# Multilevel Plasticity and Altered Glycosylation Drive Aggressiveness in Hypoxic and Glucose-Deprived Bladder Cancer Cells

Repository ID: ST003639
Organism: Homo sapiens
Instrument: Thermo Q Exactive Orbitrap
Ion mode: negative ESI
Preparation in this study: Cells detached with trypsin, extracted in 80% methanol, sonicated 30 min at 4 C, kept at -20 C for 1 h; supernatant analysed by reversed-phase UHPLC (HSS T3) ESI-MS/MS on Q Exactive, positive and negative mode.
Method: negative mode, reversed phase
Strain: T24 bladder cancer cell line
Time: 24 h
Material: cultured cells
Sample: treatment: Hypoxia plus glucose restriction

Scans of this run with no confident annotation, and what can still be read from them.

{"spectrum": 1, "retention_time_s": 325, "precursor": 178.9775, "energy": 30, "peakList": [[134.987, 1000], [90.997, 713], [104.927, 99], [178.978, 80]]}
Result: Likely inorganic or metal-containing ion. This scan alone may not settle the call. (p = 0.78)

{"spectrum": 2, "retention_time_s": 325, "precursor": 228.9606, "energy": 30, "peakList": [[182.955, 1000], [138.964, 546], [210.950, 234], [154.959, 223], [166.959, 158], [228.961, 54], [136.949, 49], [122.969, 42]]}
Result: Likely inorganic or metal-containing ion. (p = 0.80)

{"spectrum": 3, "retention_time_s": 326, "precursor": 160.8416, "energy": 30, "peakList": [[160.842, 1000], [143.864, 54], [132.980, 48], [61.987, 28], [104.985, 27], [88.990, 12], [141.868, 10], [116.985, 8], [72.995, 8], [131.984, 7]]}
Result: Likely inorganic or metal-containing ion. (p = 0.80)

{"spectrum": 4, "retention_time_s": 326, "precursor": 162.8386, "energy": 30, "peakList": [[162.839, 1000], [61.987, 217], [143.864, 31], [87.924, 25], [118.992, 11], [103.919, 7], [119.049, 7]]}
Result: Likely inorganic or metal-containing ion. (p = 0.80)

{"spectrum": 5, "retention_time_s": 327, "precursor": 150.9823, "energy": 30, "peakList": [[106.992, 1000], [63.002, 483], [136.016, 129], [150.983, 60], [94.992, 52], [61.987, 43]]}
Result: Ion formula probably C2H3N2O4S-. (p = 0.64)

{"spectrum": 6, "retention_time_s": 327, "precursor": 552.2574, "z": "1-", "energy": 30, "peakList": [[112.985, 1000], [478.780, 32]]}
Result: The ion is C22H44NNaO11P-. This ion alone may not settle the call.

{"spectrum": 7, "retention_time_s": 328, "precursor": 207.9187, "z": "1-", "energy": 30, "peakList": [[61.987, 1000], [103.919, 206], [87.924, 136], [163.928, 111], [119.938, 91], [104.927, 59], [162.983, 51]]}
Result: Likely inorganic or metal-containing ion. (p = 0.80)

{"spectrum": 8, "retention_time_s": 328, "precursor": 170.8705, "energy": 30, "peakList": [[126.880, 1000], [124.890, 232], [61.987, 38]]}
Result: Likely inorganic or metal-containing ion. (p = 0.80)

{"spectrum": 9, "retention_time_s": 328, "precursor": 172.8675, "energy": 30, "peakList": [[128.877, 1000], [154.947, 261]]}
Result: Likely inorganic or metal-containing ion. (p = 0.80)

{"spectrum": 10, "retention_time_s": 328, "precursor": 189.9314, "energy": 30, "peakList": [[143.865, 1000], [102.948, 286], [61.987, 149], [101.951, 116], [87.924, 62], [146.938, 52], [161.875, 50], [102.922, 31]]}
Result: Likely inorganic or metal-containing ion. (p = 0.80) The spectrum may be mixed.

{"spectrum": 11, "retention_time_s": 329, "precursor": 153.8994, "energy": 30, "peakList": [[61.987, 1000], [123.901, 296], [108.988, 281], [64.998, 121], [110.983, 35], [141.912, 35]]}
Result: Likely inorganic or metal-containing ion. (p = 0.80)

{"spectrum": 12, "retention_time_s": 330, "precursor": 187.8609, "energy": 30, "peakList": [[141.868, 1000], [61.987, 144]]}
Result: Likely inorganic or metal-containing ion. (p = 0.80)

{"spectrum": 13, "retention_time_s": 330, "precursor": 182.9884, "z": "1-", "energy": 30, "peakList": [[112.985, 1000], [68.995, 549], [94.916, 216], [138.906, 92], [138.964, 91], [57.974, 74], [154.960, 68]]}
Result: Likely inorganic or metal-containing ion. (p = 0.80)

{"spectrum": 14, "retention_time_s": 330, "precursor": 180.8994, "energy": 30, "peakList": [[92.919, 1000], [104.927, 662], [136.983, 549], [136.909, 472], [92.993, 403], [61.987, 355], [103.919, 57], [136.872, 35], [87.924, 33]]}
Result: Likely inorganic or metal-containing ion. (p = 0.80) The spectrum may be mixed.

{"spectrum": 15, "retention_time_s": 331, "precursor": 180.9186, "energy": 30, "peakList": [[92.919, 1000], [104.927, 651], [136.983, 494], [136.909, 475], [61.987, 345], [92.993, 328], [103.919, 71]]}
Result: Likely inorganic or metal-containing ion. (p = 0.80) The spectrum may be mixed.
